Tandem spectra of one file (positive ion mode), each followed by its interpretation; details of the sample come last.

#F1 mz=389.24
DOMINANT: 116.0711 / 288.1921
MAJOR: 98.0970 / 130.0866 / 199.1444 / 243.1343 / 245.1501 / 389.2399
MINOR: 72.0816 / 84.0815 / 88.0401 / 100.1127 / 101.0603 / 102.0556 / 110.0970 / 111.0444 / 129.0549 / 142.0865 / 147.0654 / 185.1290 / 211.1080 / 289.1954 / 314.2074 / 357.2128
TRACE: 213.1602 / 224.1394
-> By mass alone: 147.0654 C6H11O4+, 142.0865 C7H12NO2+, 130.0866 C6H12NO2+, 129.0549 C6H9O3+, 116.0711 C5H10NO2+, 111.0444 C6H7O2+, 110.0970 C7H12N+, 102.0556 C4H8NO2+, 101.0603 C5H9O2+, 100.1127 C6H14N+, 98.0970 C6H12N+. Retention time: 23.0 min.

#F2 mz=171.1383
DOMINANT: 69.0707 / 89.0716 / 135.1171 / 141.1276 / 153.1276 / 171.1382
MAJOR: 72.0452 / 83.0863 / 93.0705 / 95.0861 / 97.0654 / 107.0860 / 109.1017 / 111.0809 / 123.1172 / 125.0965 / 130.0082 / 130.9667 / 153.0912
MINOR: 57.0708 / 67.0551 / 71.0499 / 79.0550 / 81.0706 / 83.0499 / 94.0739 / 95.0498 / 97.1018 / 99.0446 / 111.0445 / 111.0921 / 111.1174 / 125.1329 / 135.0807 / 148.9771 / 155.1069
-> By mass alone: 155.1069 C9H15O2+, 153.1276 C10H17O+, 141.1276 C9H17O+, 125.1329 C9H17+, 125.0965 C8H13O+, 123.1172 C9H15+, 111.1174 C8H15+, 111.0921 C6H11N2+, 111.0809 C7H11O+, 109.1017 C8H13+, 99.0446 C5H7O2+, 97.1018 C7H13+, 97.0654 C6H9O+, 95.0861 C7H11+. Retention time: 23.1 min.

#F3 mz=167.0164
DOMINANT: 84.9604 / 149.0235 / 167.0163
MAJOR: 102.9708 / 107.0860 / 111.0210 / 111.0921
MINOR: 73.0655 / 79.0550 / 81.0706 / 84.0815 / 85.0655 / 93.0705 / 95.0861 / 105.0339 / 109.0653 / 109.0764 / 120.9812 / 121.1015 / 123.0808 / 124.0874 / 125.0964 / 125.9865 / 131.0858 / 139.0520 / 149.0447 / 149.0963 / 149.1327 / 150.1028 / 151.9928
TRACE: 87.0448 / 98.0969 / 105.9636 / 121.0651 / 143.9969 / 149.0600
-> Unknown. Retention time: 23.1 min.

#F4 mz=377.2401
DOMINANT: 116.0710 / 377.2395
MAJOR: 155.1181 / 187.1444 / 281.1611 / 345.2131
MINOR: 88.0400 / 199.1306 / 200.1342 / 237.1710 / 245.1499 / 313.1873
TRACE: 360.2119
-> By mass alone: 155.1181 C8H15N2O+, 116.0710 C5H10NO2+. Retention time: 23.1 min.

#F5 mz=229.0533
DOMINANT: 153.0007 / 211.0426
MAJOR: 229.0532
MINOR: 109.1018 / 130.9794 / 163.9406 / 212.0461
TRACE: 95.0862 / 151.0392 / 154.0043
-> Reads as iron adduct ion (FeC9H17O3+). (p = 0.66). Retention time: 23.2 min.

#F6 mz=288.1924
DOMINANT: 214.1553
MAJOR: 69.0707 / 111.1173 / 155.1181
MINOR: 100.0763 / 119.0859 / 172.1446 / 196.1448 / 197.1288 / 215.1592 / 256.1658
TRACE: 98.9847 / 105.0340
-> By mass alone: 172.1446 C8H18N3O+, 155.1181 C8H15N2O+, 119.0859 C9H11+, 111.1173 C8H15+, 100.0763 C5H10NO+. Retention time: 23.2 min.

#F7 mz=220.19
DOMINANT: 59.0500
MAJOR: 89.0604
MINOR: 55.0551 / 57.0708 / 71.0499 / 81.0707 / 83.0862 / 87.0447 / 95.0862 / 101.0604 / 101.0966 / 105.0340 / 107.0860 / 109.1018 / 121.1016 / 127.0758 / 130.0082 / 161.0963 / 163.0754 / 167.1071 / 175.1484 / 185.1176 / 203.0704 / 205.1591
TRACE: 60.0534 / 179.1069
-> By mass alone: 101.0966 C6H13O+, 89.0604 C4H9O2+. Commonly read as 89.0604 (polyethylene glycol unit), though other structures fit. Retention time: 23.3 min.

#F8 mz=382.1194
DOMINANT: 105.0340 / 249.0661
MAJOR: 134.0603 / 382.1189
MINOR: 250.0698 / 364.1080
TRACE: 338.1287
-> No annotation. Retention time: 23.3 min.

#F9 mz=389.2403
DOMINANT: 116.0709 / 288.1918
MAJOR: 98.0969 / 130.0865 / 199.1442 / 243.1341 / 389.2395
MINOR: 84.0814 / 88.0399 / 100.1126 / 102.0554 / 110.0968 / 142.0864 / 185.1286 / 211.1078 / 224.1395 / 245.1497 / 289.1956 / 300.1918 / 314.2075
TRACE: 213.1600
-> By mass alone: 142.0864 C7H12NO2+, 130.0865 C6H12NO2+, 116.0709 C5H10NO2+, 110.0968 C7H12N+, 102.0554 C4H8NO2+, 100.1126 C6H14N+, 98.0969 C6H12N+, 88.0399 C3H6NO2+, 84.0814 C5H10N+. Retention time: 23.3 min.

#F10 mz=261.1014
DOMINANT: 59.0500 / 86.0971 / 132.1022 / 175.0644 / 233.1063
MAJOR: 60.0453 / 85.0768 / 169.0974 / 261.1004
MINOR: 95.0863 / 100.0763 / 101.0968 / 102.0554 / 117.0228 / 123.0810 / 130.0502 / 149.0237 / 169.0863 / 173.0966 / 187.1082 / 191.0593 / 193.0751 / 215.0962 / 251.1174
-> By mass alone: 169.0974 C8H13N2O2+, 169.0863 C9H13O3+, 132.1022 C6H14NO2+, 130.0502 C5H8NO3+, 123.0810 C8H11O+, 102.0554 C4H8NO2+, 101.0968 C6H13O+, 100.0763 C5H10NO+. Retention time: 23.4 min.

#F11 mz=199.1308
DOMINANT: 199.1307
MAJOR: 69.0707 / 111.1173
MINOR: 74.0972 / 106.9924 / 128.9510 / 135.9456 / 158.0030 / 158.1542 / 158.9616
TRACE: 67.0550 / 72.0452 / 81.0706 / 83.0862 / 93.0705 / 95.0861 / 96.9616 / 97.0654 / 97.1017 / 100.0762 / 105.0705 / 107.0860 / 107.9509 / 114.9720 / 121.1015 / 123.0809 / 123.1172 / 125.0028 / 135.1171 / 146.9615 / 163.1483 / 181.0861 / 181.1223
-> Not annotated. Retention time: 23.4 min.

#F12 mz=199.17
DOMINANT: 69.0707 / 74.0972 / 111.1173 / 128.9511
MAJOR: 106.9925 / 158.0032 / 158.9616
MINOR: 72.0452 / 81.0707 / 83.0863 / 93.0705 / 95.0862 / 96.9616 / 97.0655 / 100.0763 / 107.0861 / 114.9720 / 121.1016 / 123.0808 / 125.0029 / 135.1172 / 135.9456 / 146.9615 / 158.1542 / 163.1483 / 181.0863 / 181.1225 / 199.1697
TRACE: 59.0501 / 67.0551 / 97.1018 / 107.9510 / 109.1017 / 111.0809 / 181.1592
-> By mass alone: 158.1542 C9H20NO+, 111.1173 C8H15+, 97.0655 C6H9O+, 95.0862 C7H11+. Retention time: 23.4 min.

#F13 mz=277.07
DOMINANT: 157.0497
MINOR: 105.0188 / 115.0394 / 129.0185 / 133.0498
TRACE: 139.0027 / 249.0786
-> By mass alone: 157.0497 C7H9O4+, 133.0498 C5H9O4+, 129.0185 C5H5O4+, 115.0394 C5H7O3+, 105.0188 C3H5O4+. Retention time: 23.4 min.

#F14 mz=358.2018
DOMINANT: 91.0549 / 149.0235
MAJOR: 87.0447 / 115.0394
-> By mass alone: 115.0394 C5H7O3+, 91.0549 C7H7+. Commonly read as 91.0549 (benzyl or tropylium), though other structures fit. Retention time: 23.4 min.

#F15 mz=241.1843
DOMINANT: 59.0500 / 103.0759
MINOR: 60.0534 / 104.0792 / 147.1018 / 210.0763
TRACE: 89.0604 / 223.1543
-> Unknown. Retention time: 23.5 min.

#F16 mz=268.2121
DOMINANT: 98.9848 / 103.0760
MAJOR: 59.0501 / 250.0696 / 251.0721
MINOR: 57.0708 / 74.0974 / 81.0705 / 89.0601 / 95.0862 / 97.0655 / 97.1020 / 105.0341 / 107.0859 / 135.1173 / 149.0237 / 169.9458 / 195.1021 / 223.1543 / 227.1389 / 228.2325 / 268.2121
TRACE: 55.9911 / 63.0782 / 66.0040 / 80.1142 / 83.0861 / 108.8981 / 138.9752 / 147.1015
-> Unassigned. Retention time: 23.5 min.

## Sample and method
Species: Aspergillus terreus
Acquired on: Q Exactive
Study: FAC-MS A terreus
Repository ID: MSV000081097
